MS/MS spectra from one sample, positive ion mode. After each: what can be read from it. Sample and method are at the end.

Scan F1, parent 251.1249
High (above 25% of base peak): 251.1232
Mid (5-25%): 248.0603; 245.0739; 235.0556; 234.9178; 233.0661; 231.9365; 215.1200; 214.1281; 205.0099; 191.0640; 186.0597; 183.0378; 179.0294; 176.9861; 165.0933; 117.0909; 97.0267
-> Tentative composition C12H20NaO4+. This scan alone may not settle the call. Much of the strong signal is not assigned to this ion. Eluted at 136 s.

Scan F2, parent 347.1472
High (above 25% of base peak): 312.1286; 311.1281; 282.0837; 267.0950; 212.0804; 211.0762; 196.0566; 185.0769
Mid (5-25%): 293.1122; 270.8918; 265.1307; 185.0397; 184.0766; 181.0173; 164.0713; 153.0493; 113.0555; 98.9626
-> Tentative composition C19H23O6+. This scan alone may not settle the call. Much of the strong signal is not assigned to this ion. Eluted at 141 s.

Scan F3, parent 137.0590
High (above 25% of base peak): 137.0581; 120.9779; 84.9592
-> Tentative composition C8H9O2+. This scan alone may not settle the call. Eluted at 132 s.

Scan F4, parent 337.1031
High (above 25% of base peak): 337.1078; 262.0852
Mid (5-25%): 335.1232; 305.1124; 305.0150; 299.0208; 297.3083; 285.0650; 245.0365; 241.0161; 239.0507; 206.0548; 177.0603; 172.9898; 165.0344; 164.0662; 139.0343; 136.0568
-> Tentative composition C18H18NaO5+. This ion alone may not settle the call. Eluted at 123 s.

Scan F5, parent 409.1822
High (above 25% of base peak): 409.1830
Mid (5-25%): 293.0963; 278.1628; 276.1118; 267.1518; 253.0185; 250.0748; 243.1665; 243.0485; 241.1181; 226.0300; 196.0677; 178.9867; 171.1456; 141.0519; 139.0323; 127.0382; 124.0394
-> Tentative composition C19H30NaO8+. This ion alone may not settle the call. Eluted at 148 s.

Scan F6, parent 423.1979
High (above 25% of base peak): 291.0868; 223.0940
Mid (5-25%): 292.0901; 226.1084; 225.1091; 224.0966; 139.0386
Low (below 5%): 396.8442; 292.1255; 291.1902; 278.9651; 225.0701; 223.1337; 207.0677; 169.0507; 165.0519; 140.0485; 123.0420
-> Tentative composition C20H32NaO8+. (p = 0.86). Eluted at 122 s.
Annotated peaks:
291.1902 C16H28NaO3+
291.0868 C13H16NaO6+
225.1091 C10H18NaO4+
223.1337 C13H19O3+
169.0507 C8H9O4+
139.0386 C7H7O3+

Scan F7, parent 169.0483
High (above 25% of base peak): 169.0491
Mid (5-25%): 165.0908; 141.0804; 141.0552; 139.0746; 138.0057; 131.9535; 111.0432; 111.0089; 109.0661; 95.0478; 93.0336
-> Likely formula C8H8O4 ([M+H]+, ion C8H9O4+). This scan alone may not settle the call. (p = 0.73). Eluted at 126 s.
Annotated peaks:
169.0491 precursor
141.0552 C7H9O3+ loss of CO
111.0432 C6H7O2+ loss of C2H2O2
111.0089 C5H3O3+ loss of C3H6O
95.0478 C6H7O+ loss of C2H2O3
93.0336 C6H5O+ loss of C2H4O3
Ranked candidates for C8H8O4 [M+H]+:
2,6-Dimethoxyquinone, COC1=CC(=O)C=C(OC)C1=O (0.17)
4,5-dimethoxycyclohexa-3,5-diene-1,2-dione, COC1=CC(=O)C(=O)C=C1OC (0.06)
5-Hydroxyvanillin, COc1cc(C=O)cc(O)c1O (0.05)
other (0.72)

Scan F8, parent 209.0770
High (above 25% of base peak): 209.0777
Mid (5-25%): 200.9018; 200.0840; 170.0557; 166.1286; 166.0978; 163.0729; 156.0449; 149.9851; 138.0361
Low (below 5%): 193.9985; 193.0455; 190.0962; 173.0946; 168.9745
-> Tentative composition C9H14NaO4+. This scan alone may not settle the call. Eluted at 148 s.

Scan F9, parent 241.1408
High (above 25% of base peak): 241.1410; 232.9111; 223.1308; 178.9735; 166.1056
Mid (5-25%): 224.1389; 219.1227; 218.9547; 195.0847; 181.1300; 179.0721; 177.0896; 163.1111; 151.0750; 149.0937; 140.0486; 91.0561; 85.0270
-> Tentative composition C13H21O4+. This scan alone may not settle the call. Eluted at 142 s.

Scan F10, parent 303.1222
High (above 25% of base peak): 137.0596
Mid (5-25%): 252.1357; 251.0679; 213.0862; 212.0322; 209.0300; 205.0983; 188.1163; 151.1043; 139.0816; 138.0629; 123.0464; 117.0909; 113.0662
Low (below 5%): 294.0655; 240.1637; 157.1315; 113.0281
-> Tentative composition C17H19O5+. (p = 0.57). Eluted at 130 s.
Annotated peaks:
251.0679 C16H11O3+ loss of CH8O2
137.0596 C8H9O2+
117.0909 C6H13O2+

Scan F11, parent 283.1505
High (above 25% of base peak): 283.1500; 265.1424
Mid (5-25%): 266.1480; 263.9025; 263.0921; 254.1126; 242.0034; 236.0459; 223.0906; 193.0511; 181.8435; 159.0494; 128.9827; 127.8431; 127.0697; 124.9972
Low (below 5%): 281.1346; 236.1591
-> Losses from the precursor: H2O to 265.1424. Candidate ion formulas, none certain: C10H23N2O7+, score 0.30. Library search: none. Eluted at 149 s.

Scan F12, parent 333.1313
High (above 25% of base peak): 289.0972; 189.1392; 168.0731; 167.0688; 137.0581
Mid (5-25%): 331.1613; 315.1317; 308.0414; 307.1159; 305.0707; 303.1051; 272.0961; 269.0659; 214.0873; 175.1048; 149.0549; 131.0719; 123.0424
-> Tentative composition C18H21O6+. This scan alone may not settle the call. Much of the strong signal is not assigned to this ion. Eluted at 136 s.

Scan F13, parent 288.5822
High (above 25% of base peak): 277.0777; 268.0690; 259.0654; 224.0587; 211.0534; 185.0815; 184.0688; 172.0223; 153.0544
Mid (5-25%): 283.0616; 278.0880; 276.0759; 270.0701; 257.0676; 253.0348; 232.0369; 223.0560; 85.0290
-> Small ions: 85.0290 C4H5O2+. No confident formula. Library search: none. Eluted at 138 s.

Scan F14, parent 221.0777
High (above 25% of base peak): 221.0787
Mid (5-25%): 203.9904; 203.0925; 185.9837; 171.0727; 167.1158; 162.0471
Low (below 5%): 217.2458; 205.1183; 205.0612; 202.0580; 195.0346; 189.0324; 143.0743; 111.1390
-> Tentative composition C10H14NaO4+. This ion alone may not settle the call. Eluted at 136 s.

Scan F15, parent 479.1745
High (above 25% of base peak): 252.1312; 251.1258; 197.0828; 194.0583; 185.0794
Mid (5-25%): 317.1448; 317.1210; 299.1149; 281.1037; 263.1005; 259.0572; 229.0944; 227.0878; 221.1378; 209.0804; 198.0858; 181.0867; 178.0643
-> Likely Kelampayoside A, COc1cc(OC2OC(COC3OCC(O)(CO)C3O)C(O)C(O)C2O)cc(OC)c1OC or a close isomer (C20H30O13, [M+H]+). Class: Organooxygen compounds. This scan alone may not settle the call. (p = 0.83). Eluted at 139 s.
Annotated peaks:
317.1448 C11H25O10+
317.1210 C14H21O8+
299.1149 C14H19O7+
281.1037 C14H17O6+
259.0572 C14H11O5+
251.1258 C14H19O4+
229.0944 C7H17O8+
227.0878 C18H11+
221.1378 C10H21O5+
209.0804 C11H13O4+
197.0828 C10H13O4+
185.0794 C9H13O4+
181.0867 C10H13O3+
Ranked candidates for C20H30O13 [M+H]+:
Kelampayoside A, COc1cc(OC2OC(COC3OCC(O)(CO)C3O)C(O)C(O)C2O)cc(OC)c1OC (0.22)
COc1cc(OC2OC(COC3OCC(O)C(O)C3O)C(O)C(O)C2O)cc(OC)c1OC (0.03)
other (0.75)

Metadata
Instrument: maXis
Sample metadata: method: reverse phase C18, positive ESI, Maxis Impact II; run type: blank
Title: Lululemon clothes study
